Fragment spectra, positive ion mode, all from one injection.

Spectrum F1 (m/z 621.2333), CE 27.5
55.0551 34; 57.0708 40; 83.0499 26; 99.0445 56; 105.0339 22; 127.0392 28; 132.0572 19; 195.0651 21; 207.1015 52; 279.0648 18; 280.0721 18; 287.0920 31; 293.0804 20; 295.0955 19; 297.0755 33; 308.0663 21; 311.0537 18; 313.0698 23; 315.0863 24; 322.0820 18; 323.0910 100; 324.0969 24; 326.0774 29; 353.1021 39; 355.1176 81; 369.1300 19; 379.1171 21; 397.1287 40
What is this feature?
Small ions: 127.0392 C6H7O3+, 99.0445 C5H7O2+.

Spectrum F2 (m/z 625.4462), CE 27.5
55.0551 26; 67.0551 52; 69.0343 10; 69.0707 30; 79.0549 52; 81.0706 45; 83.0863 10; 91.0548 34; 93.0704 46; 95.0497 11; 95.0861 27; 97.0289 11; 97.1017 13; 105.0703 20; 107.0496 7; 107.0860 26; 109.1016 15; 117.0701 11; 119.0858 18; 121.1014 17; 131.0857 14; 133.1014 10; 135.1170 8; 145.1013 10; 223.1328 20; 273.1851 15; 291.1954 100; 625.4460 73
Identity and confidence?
Best ion formula, uncertain: C39H61O6+.
Peak assignments: 55.0551 = C4H7+; 67.0551 = C5H7+; 69.0343 = C4H5O+; 69.0707 = C5H9+; 79.0549 = C6H7+; 81.0706 = C6H9+; 83.0863 = C6H11+; 91.0548 = C7H7+; 93.0704 = C7H9+; 95.0497 = C6H7O+; 95.0861 = C7H11+; 97.0289 = C5H5O2+; 97.1017 = C7H13+; 105.0703 = C8H9+; 107.0496 = C7H7O+; 107.0860 = C8H11+; 109.1016 = C8H13+; 117.0701 = C9H9+; 119.0858 = C9H11+; 121.1014 = C9H13+; 131.0857 = C10H11+; 133.1014 = C10H13+; 135.1170 = C10H15+; 145.1013 = C11H13+; 223.1328 = C13H19O3+; 273.1851 = C18H25O2+; 291.1954 = C18H27O3+; 625.4460 = C39H61O6+ precursor

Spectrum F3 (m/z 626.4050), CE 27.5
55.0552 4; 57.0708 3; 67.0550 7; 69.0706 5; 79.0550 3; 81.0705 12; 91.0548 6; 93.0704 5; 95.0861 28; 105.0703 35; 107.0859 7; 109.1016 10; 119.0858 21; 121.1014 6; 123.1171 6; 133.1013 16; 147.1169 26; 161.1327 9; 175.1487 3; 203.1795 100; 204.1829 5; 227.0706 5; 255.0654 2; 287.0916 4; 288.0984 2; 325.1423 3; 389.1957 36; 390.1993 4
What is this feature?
Formula candidates: C37H56NO7+ (score 0.75, explains 90%). Assuming C37H56NO7+: fragments: 389.1957 C22H29O6+, 227.0706 C14H11O3+, 203.1795 C15H23+, 161.1327 C12H17+, 147.1169 C11H15+, 133.1013 C10H13+, 123.1171 C9H15+, 121.1014 C9H13+, 119.0858 C9H11+, 109.1016 C8H13+, 107.0859 C8H11+, 105.0703 C8H9+, 95.0861 C7H11+, 93.0704 C7H9+, 91.0548 C7H7+, 81.0705 C6H9+, 69.0706 C5H9+, 67.0550 C5H7+.

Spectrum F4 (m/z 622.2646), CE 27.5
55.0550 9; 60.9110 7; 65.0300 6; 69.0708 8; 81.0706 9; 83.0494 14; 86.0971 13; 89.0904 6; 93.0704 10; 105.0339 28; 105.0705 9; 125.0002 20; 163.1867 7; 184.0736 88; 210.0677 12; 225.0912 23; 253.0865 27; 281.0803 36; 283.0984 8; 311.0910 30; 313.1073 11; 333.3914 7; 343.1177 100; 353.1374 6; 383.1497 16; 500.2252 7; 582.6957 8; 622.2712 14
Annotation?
Small ions: 105.0705 C8H9+, 93.0704 C7H9+, 86.0971 C5H12N+, 83.0494 C5H7O+.

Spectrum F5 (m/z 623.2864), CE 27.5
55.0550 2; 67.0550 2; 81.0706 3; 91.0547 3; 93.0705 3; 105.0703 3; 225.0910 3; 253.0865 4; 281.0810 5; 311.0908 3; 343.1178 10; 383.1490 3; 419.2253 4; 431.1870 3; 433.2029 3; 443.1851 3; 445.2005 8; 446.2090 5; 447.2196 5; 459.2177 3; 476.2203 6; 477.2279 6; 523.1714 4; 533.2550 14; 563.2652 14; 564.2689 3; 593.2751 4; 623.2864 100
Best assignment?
Best ion formula, uncertain: C36H39N4O6+.
Peak assignments: 55.0550 = C4H7+; 67.0550 = C5H7+; 81.0706 = C6H9+; 91.0547 = C7H7+; 93.0705 = C7H9+; 105.0703 = C8H9+; 225.0910 = C15H13O2+; 253.0865 = C16H13O3+; 281.0810 = C17H13O4+; 311.0908 = C16H13N3O4+•; 343.1178 = C19H19O6+; 383.1490 = C22H23O6+; 419.2253 = C30H29NO+•; 443.1851 = C28H27O5+; 446.2090 = C26H28N3O4+; 447.2196 = C29H27N4O+; 533.2550 = C33H33N4O3+ (loss of C3H6O3); 563.2652 = C34H35N4O4+ (loss of C2H4O2); 593.2751 = C35H37N4O5+ (loss of CH2O); 623.2864 = C36H39N4O6+ precursor

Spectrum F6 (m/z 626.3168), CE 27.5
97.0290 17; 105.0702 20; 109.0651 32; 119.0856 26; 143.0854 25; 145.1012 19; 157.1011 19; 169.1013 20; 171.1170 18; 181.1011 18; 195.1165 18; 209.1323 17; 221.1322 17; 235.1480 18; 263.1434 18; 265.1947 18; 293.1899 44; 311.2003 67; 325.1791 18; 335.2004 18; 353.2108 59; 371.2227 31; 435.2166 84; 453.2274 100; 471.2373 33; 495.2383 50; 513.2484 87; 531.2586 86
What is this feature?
Best ion formula, uncertain: C31H48NO12+.
Peak assignments: 97.0290 = C5H5O2+; 105.0702 = C8H9+; 109.0651 = C7H9O+; 119.0856 = C9H11+; 143.0854 = C11H11+; 145.1012 = C11H13+; 157.1011 = C12H13+; 169.1013 = C13H13+; 171.1170 = C13H15+; 181.1011 = C14H13+; 195.1165 = C15H15+; 209.1323 = C16H17+; 221.1322 = C17H17+; 235.1480 = C18H19+; 263.1434 = C19H19O+; 265.1947 = C20H25+; 293.1899 = C21H25O+; 311.2003 = C21H27O2+; 335.2004 = C23H27O2+; 353.2108 = C23H29O3+; 371.2227 = C23H31O4+; 495.2383 = C29H35O7+; 513.2484 = C29H37O8+; 531.2586 = C29H39O9+ (loss of C2H9NO3)

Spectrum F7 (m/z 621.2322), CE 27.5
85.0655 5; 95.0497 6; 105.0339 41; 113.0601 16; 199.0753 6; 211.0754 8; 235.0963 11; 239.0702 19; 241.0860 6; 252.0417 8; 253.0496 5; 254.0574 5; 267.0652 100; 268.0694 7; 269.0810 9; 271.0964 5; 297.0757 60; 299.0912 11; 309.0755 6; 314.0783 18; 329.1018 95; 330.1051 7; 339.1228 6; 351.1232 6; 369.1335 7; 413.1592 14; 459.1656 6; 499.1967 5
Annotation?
Small ions: 113.0601 C6H9O2+, 95.0497 C6H7O+. Formula candidates: C34H37O11+ (score 0.41, explains 97%).

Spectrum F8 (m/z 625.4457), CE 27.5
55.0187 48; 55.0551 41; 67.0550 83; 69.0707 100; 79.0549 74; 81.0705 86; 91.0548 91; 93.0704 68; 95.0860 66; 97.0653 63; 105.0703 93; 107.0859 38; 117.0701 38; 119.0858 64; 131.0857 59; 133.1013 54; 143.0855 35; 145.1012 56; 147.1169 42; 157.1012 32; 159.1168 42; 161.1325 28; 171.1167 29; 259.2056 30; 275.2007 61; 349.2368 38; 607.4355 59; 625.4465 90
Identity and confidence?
Best ion formula, uncertain: C39H61O6+.
Peak assignments: 55.0187 = C3H3O+; 55.0551 = C4H7+; 67.0550 = C5H7+; 69.0707 = C5H9+; 79.0549 = C6H7+; 81.0705 = C6H9+; 91.0548 = C7H7+; 93.0704 = C7H9+; 95.0860 = C7H11+; 97.0653 = C6H9O+; 105.0703 = C8H9+; 107.0859 = C8H11+; 117.0701 = C9H9+; 119.0858 = C9H11+; 131.0857 = C10H11+; 133.1013 = C10H13+; 143.0855 = C11H11+; 145.1012 = C11H13+; 147.1169 = C11H15+; 157.1012 = C12H13+; 159.1168 = C12H15+; 161.1325 = C12H17+; 171.1167 = C13H15+; 259.2056 = C18H27O+; 275.2007 = C18H27O2+; 349.2368 = C21H33O4+; 607.4355 = C39H59O5+ (loss of H2O); 625.4465 = C39H61O6+ precursor

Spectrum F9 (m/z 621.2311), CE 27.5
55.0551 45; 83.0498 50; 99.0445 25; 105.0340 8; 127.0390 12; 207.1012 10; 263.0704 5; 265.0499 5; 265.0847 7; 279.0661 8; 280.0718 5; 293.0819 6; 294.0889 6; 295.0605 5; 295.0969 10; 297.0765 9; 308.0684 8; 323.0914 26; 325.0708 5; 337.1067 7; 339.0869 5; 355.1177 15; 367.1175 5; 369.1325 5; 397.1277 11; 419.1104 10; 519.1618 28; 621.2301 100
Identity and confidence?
Small ions: 127.0390 C6H7O3+, 99.0445 C5H7O2+, 83.0498 C5H7O+.

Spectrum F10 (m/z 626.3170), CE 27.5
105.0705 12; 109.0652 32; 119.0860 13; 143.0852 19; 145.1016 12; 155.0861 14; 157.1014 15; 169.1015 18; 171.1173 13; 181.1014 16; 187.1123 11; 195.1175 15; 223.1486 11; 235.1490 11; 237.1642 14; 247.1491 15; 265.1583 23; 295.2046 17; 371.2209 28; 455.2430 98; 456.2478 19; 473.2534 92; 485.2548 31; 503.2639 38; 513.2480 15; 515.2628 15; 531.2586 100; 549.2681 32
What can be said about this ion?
Best ion formula, uncertain: C31H48NO12+.
Peak assignments: 105.0705 = C8H9+; 109.0652 = C7H9O+; 119.0860 = C9H11+; 143.0852 = C11H11+; 145.1016 = C11H13+; 155.0861 = C12H11+; 157.1014 = C12H13+; 169.1015 = C13H13+; 171.1173 = C13H15+; 181.1014 = C14H13+; 187.1123 = C13H15O+; 195.1175 = C15H15+; 223.1486 = C17H19+; 235.1490 = C18H19+; 237.1642 = C18H21+; 247.1491 = C19H19+; 265.1583 = C19H21O+; 473.2534 = C27H37O7+; 485.2548 = C28H37O7+; 503.2639 = C28H39O8+; 513.2480 = C29H37O8+; 531.2586 = C29H39O9+ (loss of C2H9NO3)

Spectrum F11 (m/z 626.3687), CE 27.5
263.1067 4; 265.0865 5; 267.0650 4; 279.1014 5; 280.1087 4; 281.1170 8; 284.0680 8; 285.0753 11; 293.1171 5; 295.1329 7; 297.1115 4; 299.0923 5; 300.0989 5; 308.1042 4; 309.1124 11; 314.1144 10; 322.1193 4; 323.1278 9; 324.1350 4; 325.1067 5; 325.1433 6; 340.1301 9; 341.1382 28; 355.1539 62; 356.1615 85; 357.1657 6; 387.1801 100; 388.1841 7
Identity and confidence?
Formula candidates: C36H52NO8+ (score 0.82, explains 93%). Assuming C36H52NO8+: fragment formulas: 387.1801 C22H27O6+, 355.1539 C21H23O5+, 341.1382 C20H21O5+, 325.1433 C20H21O4+, 325.1067 C19H17O5+, 323.1278 C20H19O4+, 309.1124 C19H17O4+, 299.0923 C17H15O5+, 295.1329 C19H19O3+, 293.1171 C19H17O3+, 285.0753 C16H13O5+, 281.1170 C18H17O3+, 279.1014 C18H15O3+, 265.0865 C17H13O3+, 263.1067 C18H15O2+.

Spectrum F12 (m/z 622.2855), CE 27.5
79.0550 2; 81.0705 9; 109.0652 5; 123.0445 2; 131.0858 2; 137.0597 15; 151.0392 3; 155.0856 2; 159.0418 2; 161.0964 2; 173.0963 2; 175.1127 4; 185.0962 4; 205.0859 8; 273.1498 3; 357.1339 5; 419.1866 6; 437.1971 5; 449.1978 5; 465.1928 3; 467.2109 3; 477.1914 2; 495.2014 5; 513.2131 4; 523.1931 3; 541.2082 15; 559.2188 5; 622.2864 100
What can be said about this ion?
Best ion formula, uncertain: C31H44NO12+.
Peak assignments: 79.0550 = C6H7+; 81.0705 = C6H9+; 109.0652 = C7H9O+; 123.0445 = C7H7O2+; 131.0858 = C10H11+; 137.0597 = C8H9O2+; 151.0392 = C8H7O3+; 155.0856 = C12H11+; 161.0964 = C11H13O+; 173.0963 = C12H13O+; 175.1127 = C12H15O+; 185.0962 = C13H13O+; 205.0859 = C12H13O3+; 273.1498 = C17H21O3+; 357.1339 = C20H21O6+; 477.1914 = C28H29O7+; 495.2014 = C28H31O8+; 513.2131 = C28H33O9+; 541.2082 = C29H33O10+ (loss of C2H11NO2); 559.2188 = C29H35O11+ (loss of C2H9NO); 622.2864 = C31H44NO12+ precursor

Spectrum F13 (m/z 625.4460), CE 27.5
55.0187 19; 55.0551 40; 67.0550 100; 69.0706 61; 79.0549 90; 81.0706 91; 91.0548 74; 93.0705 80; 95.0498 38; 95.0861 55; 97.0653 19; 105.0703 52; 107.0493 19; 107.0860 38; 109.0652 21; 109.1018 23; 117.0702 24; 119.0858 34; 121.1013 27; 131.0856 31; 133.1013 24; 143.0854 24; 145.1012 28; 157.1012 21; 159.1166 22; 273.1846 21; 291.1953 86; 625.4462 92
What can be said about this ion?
Best ion formula, uncertain: C39H61O6+.
Peak assignments: 55.0187 = C3H3O+; 55.0551 = C4H7+; 67.0550 = C5H7+; 69.0706 = C5H9+; 79.0549 = C6H7+; 81.0706 = C6H9+; 91.0548 = C7H7+; 93.0705 = C7H9+; 95.0498 = C6H7O+; 95.0861 = C7H11+; 97.0653 = C6H9O+; 105.0703 = C8H9+; 107.0493 = C7H7O+; 107.0860 = C8H11+; 109.0652 = C7H9O+; 109.1018 = C8H13+; 117.0702 = C9H9+; 119.0858 = C9H11+; 121.1013 = C9H13+; 131.0856 = C10H11+; 133.1013 = C10H13+; 143.0854 = C11H11+; 145.1012 = C11H13+; 157.1012 = C12H13+; 159.1166 = C12H15+; 273.1846 = C18H25O2+; 291.1953 = C18H27O3+; 625.4462 = C39H61O6+ precursor

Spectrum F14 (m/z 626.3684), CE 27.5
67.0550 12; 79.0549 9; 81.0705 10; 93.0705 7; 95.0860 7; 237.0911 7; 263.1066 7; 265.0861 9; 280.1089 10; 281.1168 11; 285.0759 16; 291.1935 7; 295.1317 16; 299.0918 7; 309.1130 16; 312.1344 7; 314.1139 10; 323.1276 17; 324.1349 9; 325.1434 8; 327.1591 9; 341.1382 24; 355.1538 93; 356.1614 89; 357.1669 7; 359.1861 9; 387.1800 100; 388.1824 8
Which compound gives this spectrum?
Small ions: 95.0860 C7H11+, 93.0705 C7H9+, 81.0705 C6H9+.

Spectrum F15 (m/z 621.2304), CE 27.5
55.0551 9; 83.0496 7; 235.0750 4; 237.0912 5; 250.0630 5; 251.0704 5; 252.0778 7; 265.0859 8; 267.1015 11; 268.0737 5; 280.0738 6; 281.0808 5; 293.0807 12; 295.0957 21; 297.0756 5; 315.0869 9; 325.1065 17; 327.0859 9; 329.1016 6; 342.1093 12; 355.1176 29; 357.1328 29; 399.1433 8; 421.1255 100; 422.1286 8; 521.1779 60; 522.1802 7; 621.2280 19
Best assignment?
Best ion formula, uncertain: C32H38NaO11+.
Candidates for C32H38O11 [M+Na]+, with the chance of each: CC=C(C)C(=O)OC1c2cc3c(c(OC)c2-c2c(cc(OC)c(OC)c2O)C(OC(=O)C(C)=CC)C(C)(O)C1C)OCO3 (0.08); CC=C(C)C(=O)OC1c2cc3c(c(O)c2-c2c(cc(OC)c(OC)c2OC)C(OC(=O)C(C)=CC)C(C)(O)C1C)OCO3 (0.04); not listed (0.88)
Peak assignments: 55.0551 = C4H7+; 83.0496 = C5H7O+; 235.0750 = C16H11O2+; 237.0912 = C16H13O2+; 251.0704 = C16H11O3+; 265.0859 = C17H13O3+; 267.1015 = C17H15O3+; 281.0808 = C17H13O4+; 293.0807 = C18H13O4+; 297.0756 = C17H13O5+; 315.0869 = C17H15O6+; 327.0859 = C18H15O6+; 329.1016 = C18H17O6+; 342.1093 = C19H18O6+•; 355.1176 = C20H19O6+; 357.1328 = C20H21O6+; 421.1255 = C22H22NaO7+; 521.1779 = C27H30NaO9+; 621.2280 = C32H38NaO11+ precursor

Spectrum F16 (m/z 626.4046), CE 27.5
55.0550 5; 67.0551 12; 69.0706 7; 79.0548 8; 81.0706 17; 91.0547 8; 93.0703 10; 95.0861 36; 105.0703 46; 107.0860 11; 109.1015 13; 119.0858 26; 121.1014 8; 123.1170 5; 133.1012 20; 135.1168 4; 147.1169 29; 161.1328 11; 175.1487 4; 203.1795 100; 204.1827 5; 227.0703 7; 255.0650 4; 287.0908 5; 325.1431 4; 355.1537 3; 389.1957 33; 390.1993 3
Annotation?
Formula candidates: C37H56NO7+ (score 0.51, explains 82%). Assuming C37H56NO7+: peaks explained: 389.1957 C22H29O6+, 325.1431 C20H21O4+, 227.0703 C14H11O3+, 203.1795 C15H23+, 161.1328 C12H17+, 147.1169 C11H15+, 135.1168 C10H15+, 133.1012 C10H13+, 123.1170 C9H15+, 121.1014 C9H13+, 119.0858 C9H11+, 109.1015 C8H13+, 107.0860 C8H11+, 105.0703 C8H9+, 95.0861 C7H11+, 93.0703 C7H9+, 91.0547 C7H7+, 81.0706 C6H9+, 79.0548 C6H7+, 69.0706 C5H9+, 67.0551 C5H7+, 55.0550 C4H7+.

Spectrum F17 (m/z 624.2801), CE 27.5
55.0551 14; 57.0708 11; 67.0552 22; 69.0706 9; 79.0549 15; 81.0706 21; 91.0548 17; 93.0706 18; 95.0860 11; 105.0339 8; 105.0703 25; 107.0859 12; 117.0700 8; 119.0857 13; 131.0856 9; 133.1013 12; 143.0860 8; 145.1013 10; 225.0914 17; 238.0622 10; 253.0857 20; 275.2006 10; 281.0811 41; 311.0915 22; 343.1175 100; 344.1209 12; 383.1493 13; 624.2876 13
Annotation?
Small ions: 145.1013 C11H13+, 143.0860 C11H11+, 133.1013 C10H13+, 131.0856 C10H11+, 119.0857 C9H11+, 117.0700 C9H9+, 107.0859 C8H11+, 105.0703 C8H9+, 95.0860 C7H11+, 91.0548 C7H7+, 79.0549 C6H7+. Formula candidates: C34H42NO10+ (score 0.43, explains 73%).

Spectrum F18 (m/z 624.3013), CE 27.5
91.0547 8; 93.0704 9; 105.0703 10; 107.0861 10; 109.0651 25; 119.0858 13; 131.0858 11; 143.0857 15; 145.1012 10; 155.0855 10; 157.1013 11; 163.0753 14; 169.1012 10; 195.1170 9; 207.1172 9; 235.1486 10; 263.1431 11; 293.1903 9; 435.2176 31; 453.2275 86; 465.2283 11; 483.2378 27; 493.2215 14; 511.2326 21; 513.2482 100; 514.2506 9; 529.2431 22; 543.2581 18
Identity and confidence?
Best ion formula, uncertain: C31H46NO12+.
Peak assignments: 91.0547 = C7H7+; 93.0704 = C7H9+; 105.0703 = C8H9+; 107.0861 = C8H11+; 109.0651 = C7H9O+; 119.0858 = C9H11+; 131.0858 = C10H11+; 143.0857 = C11H11+; 145.1012 = C11H13+; 155.0855 = C12H11+; 157.1013 = C12H13+; 163.0753 = C10H11O2+; 169.1012 = C13H13+; 195.1170 = C15H15+; 207.1172 = C16H15+; 235.1486 = C18H19+; 263.1431 = C19H19O+; 293.1903 = C21H25O+; 465.2283 = C28H33O6+; 483.2378 = C28H35O7+; 493.2215 = C29H33O7+; 511.2326 = C29H35O8+; 513.2482 = C29H37O8+; 529.2431 = C29H37O9+ (loss of C2H9NO3); 543.2581 = C30H39O9+ (loss of CH7NO3)

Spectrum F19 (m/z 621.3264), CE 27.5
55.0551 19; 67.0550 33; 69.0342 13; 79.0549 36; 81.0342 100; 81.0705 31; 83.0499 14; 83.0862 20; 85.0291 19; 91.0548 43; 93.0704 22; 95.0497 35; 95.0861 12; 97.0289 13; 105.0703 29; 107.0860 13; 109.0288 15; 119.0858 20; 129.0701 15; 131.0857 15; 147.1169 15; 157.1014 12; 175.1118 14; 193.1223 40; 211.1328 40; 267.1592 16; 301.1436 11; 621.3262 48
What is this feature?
Best ion formula, uncertain: C33H49O11+.
Peak assignments: 55.0551 = C4H7+; 67.0550 = C5H7+; 69.0342 = C4H5O+; 79.0549 = C6H7+; 81.0342 = C5H5O+; 81.0705 = C6H9+; 83.0499 = C5H7O+; 83.0862 = C6H11+; 85.0291 = C4H5O2+; 91.0548 = C7H7+; 93.0704 = C7H9+; 95.0497 = C6H7O+; 95.0861 = C7H11+; 97.0289 = C5H5O2+; 105.0703 = C8H9+; 107.0860 = C8H11+; 109.0288 = C6H5O2+; 119.0858 = C9H11+; 129.0701 = C10H9+; 131.0857 = C10H11+; 147.1169 = C11H15+; 157.1014 = C12H13+; 175.1118 = C12H15O+; 193.1223 = C12H17O2+; 211.1328 = C12H19O3+; 267.1592 = C15H23O4+; 301.1436 = C18H21O4+; 621.3262 = C33H49O11+ precursor

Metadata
Source given for the study: Schisandra chinensis
Instrument: Q Exactive
Data set: Reference metabolome of Schisandra chinensis, several tissues, redundant spectra removed
